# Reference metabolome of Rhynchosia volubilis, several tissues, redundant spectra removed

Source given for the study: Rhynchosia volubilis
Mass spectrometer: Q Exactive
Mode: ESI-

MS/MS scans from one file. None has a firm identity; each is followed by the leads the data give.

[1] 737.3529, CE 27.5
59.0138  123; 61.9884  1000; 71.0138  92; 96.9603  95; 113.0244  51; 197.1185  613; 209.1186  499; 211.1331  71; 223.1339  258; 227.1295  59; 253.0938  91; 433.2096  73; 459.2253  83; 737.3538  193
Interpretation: By mass alone: 113.0244 C5H5O3-, 71.0138 C3H3O2-, 59.0138 C2H3O2-.

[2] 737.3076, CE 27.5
59.0138  92 C2H3O2-; 61.9883  372; 71.0138  117 C3H3O2-; 78.9860  72 CH3O2S-; 79.9575  121; 80.9653  760 HO3S-; 94.9809  182 CH3O3S-; 96.9602  132 HO4S-; 152.9864  74 C3H5O5S-; 164.9865  160 C4H5O5S-; 183.1391  82 C11H19O2-; 225.0076  254 C6H9O7S-; 694.3438  85; 737.3065  1000 C33H53O16S- (precursor)
Interpretation: Tentative composition C33H53O16S-. Estimated probability 0.77.

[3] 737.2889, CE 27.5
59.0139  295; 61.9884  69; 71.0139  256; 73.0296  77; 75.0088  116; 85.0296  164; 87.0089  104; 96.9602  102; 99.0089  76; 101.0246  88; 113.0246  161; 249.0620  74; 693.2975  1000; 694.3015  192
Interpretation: By mass alone: 113.0246 C5H5O3-, 101.0246 C4H5O3-, 99.0089 C4H3O3-, 87.0089 C3H3O3-, 85.0296 C4H5O2-, 75.0088 C2H3O3-, 73.0296 C3H5O2-, 71.0139 C3H3O2-, 59.0139 C2H3O2-. Often a marker: 113.0246 (hexuronic acid or hexose fragment); isomers are possible. Candidate ion formulas, none certain: C33H53O14S2- (score 0.16, explains 90%).
